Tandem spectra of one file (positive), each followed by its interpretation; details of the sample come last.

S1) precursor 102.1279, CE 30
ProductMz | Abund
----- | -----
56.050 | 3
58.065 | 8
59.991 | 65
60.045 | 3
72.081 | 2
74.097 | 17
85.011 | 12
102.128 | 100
Composition C6H16N+; not identified further. The spectrum may be mixed. tR 1.5 min.

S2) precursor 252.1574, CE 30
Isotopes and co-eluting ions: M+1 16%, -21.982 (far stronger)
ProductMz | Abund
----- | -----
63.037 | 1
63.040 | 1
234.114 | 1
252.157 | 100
Composition C12H23NNaO3+; not identified further. This ion alone may not settle the call. tR 1.3 min.

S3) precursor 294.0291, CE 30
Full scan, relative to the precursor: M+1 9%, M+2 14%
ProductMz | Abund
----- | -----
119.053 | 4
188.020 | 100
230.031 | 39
Tentative composition C10H16NO3S3+. tR 1.4 min.
Fragment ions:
  188.020 C7H10NOS2+
  230.031 C9H12NO2S2+ loss of CH4OS

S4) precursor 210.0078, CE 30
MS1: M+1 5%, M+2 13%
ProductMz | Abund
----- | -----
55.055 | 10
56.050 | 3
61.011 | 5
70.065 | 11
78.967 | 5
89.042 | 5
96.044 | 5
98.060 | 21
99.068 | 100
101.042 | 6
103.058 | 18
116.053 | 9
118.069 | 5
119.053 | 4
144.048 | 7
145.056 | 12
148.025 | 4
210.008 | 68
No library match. No confident formula. Fragments with one fitting formula: 70.065 C4H8N+, 55.055 C4H7+. tR 1.3 min.

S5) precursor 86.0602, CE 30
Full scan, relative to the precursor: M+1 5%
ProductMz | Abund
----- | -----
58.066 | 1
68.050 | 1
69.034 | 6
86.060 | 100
Tentatively 2-Pyrrolidinone, OC1=NCCC1 or a related isomer (C4H7NO, [M+H]+). tR 1.4 min.
Fragment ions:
  58.066 C3H8N+ loss of CO
  68.050 C4H6N+ loss of H2O
  69.034 C4H5O+ loss of NH3
  86.060 C4H8NO+ (precursor)
Structure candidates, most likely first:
  2-Pyrrolidinone, OC1=NCCC1 as [M+H]+: 0.33
  gamma-Aminobutyric acid, NCCCC(=O)O as [M+H-H2O]+: 0.05
  none of these: 0.62

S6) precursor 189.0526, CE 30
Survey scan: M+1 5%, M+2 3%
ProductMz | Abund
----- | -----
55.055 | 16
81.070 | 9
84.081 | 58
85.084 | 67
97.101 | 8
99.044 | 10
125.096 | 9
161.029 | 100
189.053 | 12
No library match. No confident formula. Fragments with one fitting formula: 99.044 C5H7O2+, 84.081 C5H10N+, 81.070 C6H9+, 55.055 C4H7+. Commonly read as 84.081 (lysine or pipecolate immonium), though other structures fit. tR 1.4 min.

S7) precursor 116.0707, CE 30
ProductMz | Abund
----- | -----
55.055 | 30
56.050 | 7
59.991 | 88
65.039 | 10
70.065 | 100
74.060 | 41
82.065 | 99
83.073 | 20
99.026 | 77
[M+H]+ of C5H9NO2; best candidate, uncertain: Proline, O=C(O)C1CCCN1. The spectrum may be mixed. tR 1.5 min.

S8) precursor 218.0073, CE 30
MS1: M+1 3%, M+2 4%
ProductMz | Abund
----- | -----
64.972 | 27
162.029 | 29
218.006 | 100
Composition C6H13KNOS2+; not identified further. This ion alone may not settle the call. tR 1.4 min.

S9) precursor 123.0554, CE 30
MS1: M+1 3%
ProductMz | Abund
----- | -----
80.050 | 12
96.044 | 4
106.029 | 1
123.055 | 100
Likely Nicotinamide, NC(=O)c1cccnc1 or a close isomer (C6H6N2O, [M+H]+). Likely class: Pyridines and derivatives. tR 1.4 min.
Fragment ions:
  80.050 C5H6N+ loss of HNCO
  96.044 C5H6NO+ loss of HCN
  106.029 C6H4NO+ loss of NH3
  123.055 C6H7N2O+ (precursor)
Structure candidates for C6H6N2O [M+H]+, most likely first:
  Nicotinamide, NC(=O)c1cccnc1: 0.44
  none of these: 0.56

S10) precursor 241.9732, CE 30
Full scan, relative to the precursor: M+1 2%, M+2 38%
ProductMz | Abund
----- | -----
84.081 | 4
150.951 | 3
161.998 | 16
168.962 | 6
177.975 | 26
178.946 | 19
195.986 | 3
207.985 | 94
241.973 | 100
Reads as inorganic or metal-containing ion. tR 1.4 min.

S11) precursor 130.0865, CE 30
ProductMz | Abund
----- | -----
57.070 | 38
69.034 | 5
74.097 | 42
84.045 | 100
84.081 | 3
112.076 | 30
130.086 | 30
Ion C6H12NO2+, likely [M+H]+ of C6H11NO2; structure open. The spectrum may be mixed. tR 1.4 min.
Fragment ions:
  57.070 C4H9+ loss of C2H3NO2
  69.034 C4H5O+ loss of C2H7NO
  74.097 C4H12N+ loss of C2O2
  84.045 C4H6NO+ loss of C2H6O
  112.076 C6H10NO+ loss of H2O
  130.086 C6H12NO2+ (precursor)

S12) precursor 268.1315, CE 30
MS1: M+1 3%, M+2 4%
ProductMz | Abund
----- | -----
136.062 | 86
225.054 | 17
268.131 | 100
Composition C12H23KNO3+; not identified further. This ion alone may not settle the call. tR 1.3 min.

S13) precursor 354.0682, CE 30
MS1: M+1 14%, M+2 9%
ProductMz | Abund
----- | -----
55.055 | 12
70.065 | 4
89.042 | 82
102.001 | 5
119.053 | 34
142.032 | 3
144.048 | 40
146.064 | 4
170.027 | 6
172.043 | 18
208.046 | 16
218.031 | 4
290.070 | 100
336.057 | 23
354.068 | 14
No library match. Ranked ion formulas (unconfirmed): C12H20NO7S2+ (score 0.53, explains 100%). The first would be C12H19NO7S2 as [M+H]+. Assuming C12H20NO7S2+: peaks explained: 336.057 C12H18NO6S2+, 290.070 C11H16NO6S+, 218.031 C8H12NO2S2+, 172.043 C7H10NO2S+, 170.027 C7H8NO2S+, 146.064 C6H12NOS+, 144.048 C6H10NOS+, 119.053 C5H11OS+, 102.001 C3H4NOS+, 89.042 C4H9S+, 70.065 C4H8N+, 55.055 C4H7+. Neutral losses: H2O to 336.057. tR 1.4 min.

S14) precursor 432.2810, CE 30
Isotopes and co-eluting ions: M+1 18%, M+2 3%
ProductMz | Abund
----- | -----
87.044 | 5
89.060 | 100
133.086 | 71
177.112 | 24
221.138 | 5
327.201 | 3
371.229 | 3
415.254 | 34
[M+NH4]+ of C18H38O10, probably Nonaethylene glycol, OCCOCCOCCOCCOCCOCCOCCOCCOCCO. Likely class: Organooxygen compounds. tR 1.4 min.
Fragment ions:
  87.044 C4H7O2+
  89.060 C4H9O2+ from *CCOCCO
  133.086 C6H13O3+ from *CCOCCOCCO
  177.112 C8H17O4+ from *CCOCCOCCOCCO
  221.138 C10H21O5+ from *CCOCCOCCOCCOCCO
  415.254 C18H39O10+ loss of NH3
Structure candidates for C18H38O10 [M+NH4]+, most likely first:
  Nonaethylene glycol, OCCOCCOCCOCCOCCOCCOCCOCCOCCO: 0.88
  none of these: 0.12

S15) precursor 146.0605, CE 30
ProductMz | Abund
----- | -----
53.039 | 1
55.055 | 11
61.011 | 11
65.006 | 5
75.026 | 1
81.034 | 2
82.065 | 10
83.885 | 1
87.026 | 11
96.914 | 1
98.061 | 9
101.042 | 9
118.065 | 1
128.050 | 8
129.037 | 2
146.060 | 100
Composition C9H8NO+; not identified further. The spectrum may be mixed. tR 1.4 min.

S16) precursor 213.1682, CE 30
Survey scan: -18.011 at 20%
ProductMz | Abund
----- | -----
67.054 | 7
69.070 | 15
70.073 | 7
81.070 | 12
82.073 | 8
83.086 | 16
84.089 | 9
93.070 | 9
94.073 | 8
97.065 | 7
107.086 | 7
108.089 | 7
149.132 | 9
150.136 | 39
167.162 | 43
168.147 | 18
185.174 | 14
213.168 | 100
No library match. No confident formula. Neutral losses: CO to 185.174, CH3NO to 168.147, CH2O2 to 167.162. Fragments with one fitting formula: 83.086 C6H11+, 81.070 C6H9+, 69.070 C5H9+, 67.054 C5H7+. tR 1.3 min.

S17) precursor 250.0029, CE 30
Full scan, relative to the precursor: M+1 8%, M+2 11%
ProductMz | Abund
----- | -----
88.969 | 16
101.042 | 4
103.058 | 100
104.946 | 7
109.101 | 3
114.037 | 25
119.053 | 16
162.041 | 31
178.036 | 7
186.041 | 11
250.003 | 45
Tentative composition C8H12NO2S3+. This ion alone may not settle the call. tR 1.3 min.
Fragment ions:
  88.969 C2HO2S+
  103.058 C5H11S+
  104.946 C2HOS2+
  114.037 C5H8NS+
  119.053 C5H11OS+
  162.041 C6H12NS2+ loss of C2O2S
  178.036 C6H12NOS2+ loss of C2OS
  186.041 C8H12NS2+ loss of O2S
  250.003 C8H12NO2S3+ (precursor)

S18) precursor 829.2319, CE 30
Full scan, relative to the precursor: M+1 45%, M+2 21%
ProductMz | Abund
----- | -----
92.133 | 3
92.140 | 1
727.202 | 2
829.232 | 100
Composition C38H46KO18+; not identified further. This ion alone may not settle the call. tR 1.5 min.

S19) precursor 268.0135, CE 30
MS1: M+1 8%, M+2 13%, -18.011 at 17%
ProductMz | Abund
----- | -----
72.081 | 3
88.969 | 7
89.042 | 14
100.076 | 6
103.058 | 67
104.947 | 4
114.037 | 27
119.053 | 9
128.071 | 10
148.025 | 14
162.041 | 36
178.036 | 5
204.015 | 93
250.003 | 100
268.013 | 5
Ion C8H14NO3S3+, likely [M+H]+ of C8H13NO3S3; structure open. tR 1.3 min.
Fragment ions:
  88.969 C2HO2S+
  89.042 C4H9S+
  100.076 C5H10NO+
  103.058 C5H11S+
  114.037 C5H8NS+
  119.053 C5H11OS+
  128.071 C6H10NO2+
  148.025 C5H10NS2+
  162.041 C6H12NS2+
  178.036 C6H12NOS2+ loss of C2H2O2S
  204.015 C7H10NO2S2+ loss of CH4OS
  250.003 C8H12NO2S3+ loss of H2O
  268.013 C8H14NO3S3+ (precursor)

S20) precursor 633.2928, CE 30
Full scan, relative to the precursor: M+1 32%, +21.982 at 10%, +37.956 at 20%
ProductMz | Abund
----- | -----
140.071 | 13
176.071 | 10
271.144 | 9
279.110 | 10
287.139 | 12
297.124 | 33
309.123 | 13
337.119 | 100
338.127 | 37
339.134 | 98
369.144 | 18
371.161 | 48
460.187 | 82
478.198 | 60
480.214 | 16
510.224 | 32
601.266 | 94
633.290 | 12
[M+H]+ of C34H40N4O8; best candidate, uncertain: C=CC1=C(C)C(Cc2[nH]c(C3c4[nH]c(CC5NC(=O)C(C)=C5CCO)c(C)c4C(=O)C3C(=O)OC)c(CCC(=O)O)c2C)NC1=O. Likely class: Tetrapyrroles and derivatives. tR 1.4 min.
Fragment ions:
  140.071 C7H10NO2+
  176.071 C10H10NO2+
  271.144 C16H19N2O2+
  287.139 C16H19N2O3+
  297.124 C17H17N2O3+
  309.123 C18H17N2O3+
  337.119 C19H17N2O4+
  338.127 C19H18N2O4+•
  339.134 C19H19N2O4+
  369.144 C20H21N2O5+
  371.161 C20H23N2O5+
  460.187 C26H26N3O5+
  478.198 C26H28N3O6+
  480.214 C26H30N3O6+
  510.224 C27H32N3O7+
  601.266 C33H37N4O7+ loss of CH4O
  633.290 C34H41N4O8+ (precursor)
Structure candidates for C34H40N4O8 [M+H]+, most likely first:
  C=CC1=C(C)C(Cc2[nH]c(C3c4[nH]c(CC5NC(=O)C(C)=C5CCO)c(C)c4C(=O)C3C(=O)OC)c(CCC(=O)O)c2C)NC1=O: 0.67
  none of these: 0.33

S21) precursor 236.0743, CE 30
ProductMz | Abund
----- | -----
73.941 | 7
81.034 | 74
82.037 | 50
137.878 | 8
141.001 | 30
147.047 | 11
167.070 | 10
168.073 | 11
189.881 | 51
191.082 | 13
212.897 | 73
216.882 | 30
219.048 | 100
Composition C12H14NO2S+; not identified further. A better scan would help confirm this. Much of the strong signal is not assigned to this ion. The spectrum may be mixed. tR 1.5 min.

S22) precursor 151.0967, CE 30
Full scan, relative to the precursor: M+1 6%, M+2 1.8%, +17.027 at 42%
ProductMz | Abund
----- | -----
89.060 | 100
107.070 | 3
[M+H]+ of C6H14O4, probably Triethylene glycol, OCCOCCOCCO. Likely class: Organooxygen compounds. tR 1.4 min.
Fragment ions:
  89.060 C4H9O2+ from *CCOCCO
Structure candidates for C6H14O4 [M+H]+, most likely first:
  Triethylene glycol, OCCOCCOCCO: 0.73
  none of these: 0.27

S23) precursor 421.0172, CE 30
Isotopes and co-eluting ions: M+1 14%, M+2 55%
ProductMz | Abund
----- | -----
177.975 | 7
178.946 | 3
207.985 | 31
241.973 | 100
Reads as inorganic or metal-containing ion. tR 1.4 min.

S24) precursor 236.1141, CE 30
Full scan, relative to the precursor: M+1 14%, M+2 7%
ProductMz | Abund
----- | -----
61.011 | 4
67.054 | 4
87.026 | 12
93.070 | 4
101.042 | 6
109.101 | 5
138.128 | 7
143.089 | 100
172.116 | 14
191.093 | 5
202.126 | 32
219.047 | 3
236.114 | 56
Ion C10H22NOS2+, likely [M+H]+ of C10H21NOS2; structure open. tR 1.3 min.
Fragment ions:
  87.026 C4H7S+
  101.042 C5H9S+
  109.101 C8H13+
  138.128 C9H16N+ loss of CH6OS2
  143.089 C8H15S+ loss of C2H7NOS
  172.116 C9H18NS+ loss of CH4OS
  191.093 C9H19S2+ loss of CH3NO
  202.126 C10H20NOS+ loss of H2S
  236.114 C10H22NOS2+ (precursor)
Structure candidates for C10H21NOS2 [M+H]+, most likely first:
  9-[(methylthio)nonyl]thiohydroximic acid, CSCCCCCCCCC(S)=NO: 0.07
  C[S+]([O-])CCCCCCCCNC=S (in silico): 0.04
  none of these: 0.89

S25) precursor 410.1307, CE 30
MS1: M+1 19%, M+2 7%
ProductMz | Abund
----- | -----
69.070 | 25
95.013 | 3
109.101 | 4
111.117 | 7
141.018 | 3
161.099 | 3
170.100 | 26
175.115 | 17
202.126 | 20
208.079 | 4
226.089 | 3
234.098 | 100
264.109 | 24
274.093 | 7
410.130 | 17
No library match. Ranked ion formulas (unconfirmed): C16H28NO7S2+ (score 0.20, explains 97%). Neutral losses: C6H8O6 to 234.098. Fragments with one fitting formula: 111.117 C8H15+, 69.070 C5H9+. tR 1.4 min.

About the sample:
Source: Arabidopsis thaliana
MS platform: Thermo Q Exactive HF hybrid Orbitrap
Sample: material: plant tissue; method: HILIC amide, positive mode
Project: Arabidopsis Nit1 knockout metabolomics
